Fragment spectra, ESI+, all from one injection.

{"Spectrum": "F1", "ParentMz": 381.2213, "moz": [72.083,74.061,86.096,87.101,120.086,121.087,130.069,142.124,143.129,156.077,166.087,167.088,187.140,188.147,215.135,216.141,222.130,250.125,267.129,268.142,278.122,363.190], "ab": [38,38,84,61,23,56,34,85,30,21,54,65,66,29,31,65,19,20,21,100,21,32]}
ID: Composition C19H30N3O5+; not identified further. The selected precursor is its M+1 isotope peak. It comes off at 11.4 min.

{"Spectrum": "F2", "ParentMz": 349.1758, "moz": [128.061,130.066,143.071,144.080,154.060,156.081,158.098,160.078,168.081,172.075,182.094,184.075,184.108,186.091,196.077,198.090,214.083,225.111,273.114,274.107,303.127,320.149], "ab": [30,21,25,100,18,37,37,17,47,14,21,20,15,46,21,18,14,15,16,88,42,26], "ann": ["","C9H8N+","C7H11O3+","","","C11H10N+","","","C12H10N+","C11H10NO+","C10H14O3+•","C12H10NO+","","C12H12NO+","","C10H14O4+•","C10H14O5+•","","C16H17O4+ (loss of C2H8N2O)","C15H16NO4+ (loss of C3H9NO)","","C17H22NO5+ (loss of CH3N)"]}
ID: Tentative composition C18H25N2O5+. It comes off at 11.4 min.
Candidates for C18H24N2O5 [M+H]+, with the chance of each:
CC(C)(C)OC(=O)NC(Cc1c[nH]c2ccccc12)C(O)CC(=O)O: 12%
CC(C)(C)OC(=O)C(C(=O)O)C(O)C(N)Cc1c[nH]c2ccccc12: 3%
not listed: 85%

{"Spectrum": "F3", "ParentMz": 550.2867, "moz": [70.067,72.081,166.086,171.113,173.132,181.098,183.144,199.109,226.120,253.119,263.136,280.155,280.167,288.142,298.161,298.180,325.224,379.171,385.209,451.194,532.184,532.258], "ab": [53,20,33,72,35,97,20,44,33,38,57,34,38,20,50,58,35,19,50,23,100,50], "ann": ["","C4H10N+","C9H12NO2+","C8H15N2O2+","","C9H13N2O2+","","C9H15N2O3+","C10H16N3O3+","C12H17N2O4+","C9H19N4O5+","","C14H22N3O3+","C8H22N3O8+","","C19H24NO2+","","C13H25N5O8+•","C17H29N4O6+","C21H29N3O8+•","",""]}
ID: Tentative composition C26H40N5O8+. It comes off at 11.4 min.
Candidates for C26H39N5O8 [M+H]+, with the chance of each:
CC(C)C(NC(=O)C(NC(=O)C1CCCN1)C(C)O)C(=O)NC(CO)C(=O)NC(Cc1ccccc1)C(=O)O (in silico): 10%
CC(C)(C)OC(=O)CC(NC(=O)C(N)CCCCNC(=O)CC(=O)O)C(=O)NC(Cc1ccccc1)C(N)=O: 3%
not listed: 87%

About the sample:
Source given for the study: vinegar
MS platform: Agilent 5977B,  TripleTOF5600
Sample: material: commercial vinegar
Dataset: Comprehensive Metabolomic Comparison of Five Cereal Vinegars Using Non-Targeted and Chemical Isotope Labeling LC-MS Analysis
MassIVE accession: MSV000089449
